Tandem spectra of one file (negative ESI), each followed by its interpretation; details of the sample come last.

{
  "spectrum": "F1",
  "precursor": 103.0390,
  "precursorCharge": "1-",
  "peaks": [[57.033,100,"C3H5O- (CH2O2 lost)"],[59.049,25,"C3H7O- (CO2 lost)"],[59.013,18,"C2H3O2- (C2H4O lost)"],[103.039,17,"precursor"],[59.024,15],[73.028,12,"C3H5O2- (CH2O lost)"],[91.077,9],[73.971,8],[54.070,6],[71.929,6]]
}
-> Best ion formula, uncertain: C4H7O3-. The call may need more than this one scan. Estimated probability 0.71. Elutes at 1254 s. Collision energy 35.

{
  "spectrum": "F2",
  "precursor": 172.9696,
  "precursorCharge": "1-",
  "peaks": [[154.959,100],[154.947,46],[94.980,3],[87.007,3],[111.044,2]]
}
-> Likely inorganic or metal-containing ion. Estimated probability 0.80. Elutes at 1256 s. Collision energy 35.

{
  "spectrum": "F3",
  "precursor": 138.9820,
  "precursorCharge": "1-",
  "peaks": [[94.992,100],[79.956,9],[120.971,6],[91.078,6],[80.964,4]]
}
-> CH3N2O4S-; most likely CH4N2O4S as [M-H]-. No structure assigned. Estimated probability 0.85. Elutes at 1252 s. Collision energy 35.
Chance of each structure for CH4N2O4S [M-H]-: 14% sulfamoylcarbamic acid, NS(=O)(=O)NC(=O)O (in silico); 86% something else

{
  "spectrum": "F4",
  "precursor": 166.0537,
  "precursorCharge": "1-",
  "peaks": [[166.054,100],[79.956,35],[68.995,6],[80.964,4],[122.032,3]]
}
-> Formula candidates: C5H12NO3S- (score 0.56, explains 61%). The first would be C5H13NO3S as [M-H]-. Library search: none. Elutes at 1249 s. Collision energy 35.

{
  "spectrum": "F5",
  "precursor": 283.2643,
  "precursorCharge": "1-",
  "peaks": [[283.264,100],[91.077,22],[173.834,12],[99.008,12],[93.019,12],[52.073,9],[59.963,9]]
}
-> [M-H]- of C18H36O2; a weak lead is stearic acid, CCCCCCCCCCCCCCCCCC(=O)O or something close to it. Elutes at 1242 s. Collision energy 35.

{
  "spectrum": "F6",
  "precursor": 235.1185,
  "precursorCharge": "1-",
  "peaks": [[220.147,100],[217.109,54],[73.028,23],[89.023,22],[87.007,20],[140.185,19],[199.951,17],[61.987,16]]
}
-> Mass differences fit H2O to 217.109. Small ions: 89.023 C3H5O3-, 87.007 C3H3O3-, 73.028 C3H5O2-. Formula: undetermined. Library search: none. Elutes at 1252 s. Collision energy 35.

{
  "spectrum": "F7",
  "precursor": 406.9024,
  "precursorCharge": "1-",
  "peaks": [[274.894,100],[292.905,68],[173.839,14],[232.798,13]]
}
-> Likely inorganic or metal-containing ion. Estimated probability 0.65. Elutes at 1246 s. Collision energy 35.

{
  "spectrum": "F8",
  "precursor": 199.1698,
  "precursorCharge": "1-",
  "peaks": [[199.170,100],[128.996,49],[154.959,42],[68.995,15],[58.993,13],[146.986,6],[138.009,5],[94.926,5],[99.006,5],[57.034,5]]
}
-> The ion is C12H23O2-. This scan alone may not settle the call. Much of the strong signal is not assigned to this ion. The spectrum may be mixed. Elutes at 1256 s. Collision energy 35.

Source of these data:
Organism or sample type: Mus musculus
Mass spectrometer: Thermo Q Exactive Orbitrap
Study design: Primary NK cells from human blood and mouse spleen were profiled by metabolomics either freshly isolated or after 3 days of IL-2/IL-15 culture. The design compares naive and cytokine-activated NK cells.
Treatment: IL-2 and IL-15 stimulation
Material: primary NK cells from spleen
Data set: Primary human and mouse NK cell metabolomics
